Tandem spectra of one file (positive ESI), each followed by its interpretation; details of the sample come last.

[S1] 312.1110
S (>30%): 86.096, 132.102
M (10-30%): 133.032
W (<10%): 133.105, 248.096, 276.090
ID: Fragments with one fitting formula: 86.096 C5H12N+. Often a marker: 86.096 (leucine or isoleucine immonium); isomers are possible. Ranked ion formulas (unconfirmed): C11H22NO7S+ (score 0.47, explains 85%). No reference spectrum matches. Eluted at 24 s.

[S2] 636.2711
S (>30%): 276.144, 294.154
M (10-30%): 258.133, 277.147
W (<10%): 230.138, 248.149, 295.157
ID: Ranked ion formulas (unconfirmed): C24H46NO18+ (score 0.83, explains 97%). If C24H46NO18+: fragment formulas: 294.154 C12H24NO7+, 276.144 C12H22NO6+, 258.133 C12H20NO5+, 248.149 C11H22NO5+, 230.138 C11H20NO4+. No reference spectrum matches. Eluted at 25 s.

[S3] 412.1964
S (>30%): 191.071 [C11H11O3+]
M (10-30%): 147.045 [C9H7O2+], 192.075
W (<10%): 412.197 [C20H30NO8+ (precursor)]
ID: Best ion formula, uncertain: C20H30NO8+. Eluted at 45 s.

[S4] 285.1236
S (>30%): 267.114 [C16H15N2O2+ loss of H2O], 285.124 [C16H17N2O3+ (precursor)]
M (10-30%): 195.093 [C13H11N2+ loss of C3H6O3]
W (<10%): 197.067, 206.083 [C14H10N2+•], 207.094, 221.107 [C15H13N2+ loss of CH2O2 + H2O], 223.081, 249.101 [C16H13N2O+ loss of 2 H2O], 268.114, 283.112
ID: Ion C16H17N2O3+, likely [M+H]+ of C16H16N2O3; structure open. Eluted at 178 s.
Chance of each structure for C16H16N2O3 [M+H]+: 5-(9H-pyrido[3,4-b]indol-1-yl)pent-4-ene-1,2,3-triol, OCC(O)C(O)C=Cc1nccc2c1[nH]c1ccccc12 (31%) | 4-benzo[g]quinoxalin-3-ylbutane-1,2,3-triol, OCC(O)C(O)Cc1cnc2cc3ccccc3cc2n1 (11%) | Fusarindole E, O=C(c1nccc2c1[nH]c1ccccc12)C(O)CCCO (6%) | something else (52%)

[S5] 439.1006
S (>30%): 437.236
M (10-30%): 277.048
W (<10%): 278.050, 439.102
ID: Composition C21H20NaO9+; not identified further. Much of the strong signal is not assigned to this ion. Eluted at 209 s.

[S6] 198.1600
S (>30%): 83.049 [C5H7O+ loss of C5H13N3], 138.127 [C9H16N+ loss of CH4N2O]
M (10-30%): 82.066 [C5H8N+ loss of C5H12N2O], 95.073, 139.114
W (<10%): 94.066 [C6H8N+ loss of C4H12N2O], 96.080 [C6H10N+ loss of C4H10N2O], 109.100, 198.160 [C10H20N3O+ (precursor)]
ID: Best ion formula, uncertain: C10H20N3O+. Eluted at 212 s.

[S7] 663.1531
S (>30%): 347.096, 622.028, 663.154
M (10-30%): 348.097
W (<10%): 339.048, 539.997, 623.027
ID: Composition C28H32NaO17+; not identified further. Eluted at 219 s.

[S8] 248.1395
S (>30%): 188.107 [C12H14NO+ loss of CH4N2O]
M (10-30%): 121.064 [C8H9O+ loss of C5H9N3O], 161.095 [C11H13O+ loss of C2H5N3O], 173.084 [C11H11NO+•], 189.092 [C12H13O2+ loss of CH5N3]
W (<10%): 145.065 [C10H9O+ loss of C3H9N3O], 146.072, 171.081 [C12H11O+ loss of CH7N3O], 174.069, 190.094
ID: Best ion formula, uncertain: C13H18N3O2+. Another ion of the same compound would help confirm this. Eluted at 226 s.

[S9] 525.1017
S (>30%): 277.047 [C15H10NaO4+], 481.111 [C23H22NaO10+ loss of CO2], 525.100 [C24H22NaO12+ (precursor)]
M (10-30%): 255.064, 278.054 [C15H11NaO4+•], 439.093, 482.116
W (<10%): 256.066, 361.005, 483.115
ID: [M+Na]+ of C24H22O12; probably Malonyldaidzin, O=C(O)CC(=O)OCC1OC(Oc2ccc3c(=O)c(-c4ccc(O)cc4)coc3c2)C(O)C(O)C1O or a near isomer. Eluted at 235 s.
Chance of each structure for C24H22O12 [M+Na]+: Malonyldaidzin, O=C(O)CC(=O)OCC1OC(Oc2ccc3c(=O)c(-c4ccc(O)cc4)coc3c2)C(O)C(O)C1O (43%) | O=C(O)CC(=O)OCC1OC(Oc2cc(O)c3c(=O)c(-c4ccccc4)coc3c2)C(O)C(O)C1O (7%) | something else (50%)

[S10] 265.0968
S (>30%): 206.084 [C14H10N2+•], 247.086 [C16H11N2O+ loss of H2O], 265.097 [C16H13N2O2+ (precursor)]
M (10-30%): 185.073, 207.089, 219.092 [C15H11N2+ loss of CH2O2], 235.087 [C15H11N2O+ loss of CH2O], 248.093 [C16H12N2O+•]
W (<10%): 113.058, 167.062, 209.106, 220.100
ID: Likely Perlolyrine, OCc1ccc(-c2nccc3c2[nH]c2ccccc23)o1 (C16H12N2O2, [M+H]+). Eluted at 237 s.
Chance of each structure for C16H12N2O2 [M+H]+: Perlolyrine, OCc1ccc(-c2nccc3c2[nH]c2ccccc23)o1 (74%) | something else (26%)

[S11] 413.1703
S (>30%): 163.039 [C9H7O3+]
M (10-30%): 234.109, 251.140
W (<10%): 145.029, 147.043 [C9H7O2+], 164.043
ID: Tentatively Dicaffeoylputrescine, O=C(C=Cc1ccc(O)c(O)c1)NCCCCNC(=O)C=Cc1ccc(O)c(O)c1 (C22H24N2O6, [M+H]+). Likely class: Cinnamic acids and derivatives. Eluted at 240 s.
Chance of each structure for C22H24N2O6 [M+H]+: Dicaffeoylputrescine, O=C(C=Cc1ccc(O)c(O)c1)NCCCCNC(=O)C=Cc1ccc(O)c(O)c1 (63%) | something else (37%)

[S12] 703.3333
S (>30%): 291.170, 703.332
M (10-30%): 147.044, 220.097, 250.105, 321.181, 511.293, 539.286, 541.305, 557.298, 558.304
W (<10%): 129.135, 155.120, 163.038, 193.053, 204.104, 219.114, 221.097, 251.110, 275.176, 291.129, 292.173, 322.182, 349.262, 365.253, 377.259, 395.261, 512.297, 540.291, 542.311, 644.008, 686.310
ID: Ranked ion formulas (unconfirmed): C38H47N4O9+ (score 0.14, explains 90%). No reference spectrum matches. Eluted at 241 s.

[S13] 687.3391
S (>30%): 275.175 [C16H23N2O2+], 541.302 [C29H41N4O6+ loss of C9H6O2], 687.339 [C38H47N4O8+ (precursor)]
M (10-30%): 147.044 [C9H7O2+], 204.102 [C12H14NO2+], 250.107 [C13H16NO4+], 321.181 [C17H25N2O4+], 495.299, 523.292 [C29H39N4O5+ loss of C9H8O3], 542.306
W (<10%): 129.138 [C7H17N2+], 148.047, 193.050, 203.118 [C12H15N2O+], 205.105, 249.125, 251.112, 276.179, 322.185, 349.258, 467.218 [C26H31N2O6+], 496.300, 524.295, 543.308
ID: Ion C38H47N4O8+, likely [M+H]+ of C38H46N4O8; structure open. Likely class: Cinnamic acids and derivatives. Eluted at 250 s.

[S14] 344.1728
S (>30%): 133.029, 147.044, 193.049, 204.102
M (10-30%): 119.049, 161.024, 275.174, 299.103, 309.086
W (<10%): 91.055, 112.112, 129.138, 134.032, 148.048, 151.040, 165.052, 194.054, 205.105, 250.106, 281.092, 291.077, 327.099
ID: Fragments with one fitting formula: 129.138 C7H17N2+, 112.112 C7H14N+. Ranked ion formulas (unconfirmed): C15H27N3O4P+ (score 0.11, explains 83%). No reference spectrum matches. Eluted at 252 s.

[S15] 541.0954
S (>30%): 293.042 [C15H10NaO5+], 541.094 [C24H22NaO13+ (precursor)]
M (10-30%): 271.060 [C15H11O5+], 294.048, 455.094 [C21H20NaO10+ loss of C3H2O3]
W (<10%): 363.037, 497.103 [C23H22NaO11+ loss of CO2]
ID: [M+Na]+ of C24H22O13; probably Malonylgenistin, O=C(O)CC(=O)OCC1OC(Oc2cc(O)c3c(=O)c(-c4ccc(O)cc4)coc3c2)C(O)C(O)C1O or a near isomer. Eluted at 253 s.
Chance of each structure for C24H22O13 [M+Na]+: Malonylgenistin, O=C(O)CC(=O)OCC1OC(Oc2cc(O)c3c(=O)c(-c4ccc(O)cc4)coc3c2)C(O)C(O)C1O (23%) | O=C(O)CC(=O)OCC1OC(Oc2cc(O)c3c(=O)cc(-c4ccc(O)cc4)oc3c2)C(O)C(O)C1O (16%) | something else (61%)

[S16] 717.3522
S (>30%): 717.351 [C39H49N4O9+ (precursor)]
M (10-30%): 177.055 [C10H9O3+], 204.102 [C12H14NO2+], 234.112 [C13H16NO3+], 275.175 [C16H23N2O2+], 305.185 [C17H25N2O3+], 321.181 [C17H25N2O4+], 541.303, 571.311 [C30H43N4O7+ loss of C9H6O2]
W (<10%): 129.137, 145.026, 147.044 [C9H7O2+], 193.049 [C10H9O4+], 203.120, 205.105, 207.066, 233.128 [C13H17N2O2+], 235.115, 249.123 [C13H17N2O3+], 250.107 [C13H16NO4+], 276.180, 306.194 [C17H26N2O3+•], 322.182, 349.258, 395.267 [C25H35N2O2+], 467.214 [C21H31N4O8+], 497.230, 511.292, 523.292, 524.292, 525.311 [C34H41N2O3+ loss of C5H8N2O6], 526.308, 542.307, 553.304, 554.303 [C34H40N3O4+ loss of C5H9NO5], 572.317
ID: Ion C39H49N4O9+, likely [M+H]+ of C39H48N4O9; structure open. Eluted at 254 s.

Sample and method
Source given for the study: food metagenome
Instrument: maXis
Preparation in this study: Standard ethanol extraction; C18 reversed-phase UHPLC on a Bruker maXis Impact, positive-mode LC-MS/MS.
Study design: Untargeted metabolomics of diverse complex food samples, including condiments, sauces, spices and sweeteners, extracted with ethanol. The study is a survey of food chemistry with no designed group comparison.
Extract: ethanol
Method: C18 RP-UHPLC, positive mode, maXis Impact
Material: Nekton recovering supplement for insect eating birds
Title: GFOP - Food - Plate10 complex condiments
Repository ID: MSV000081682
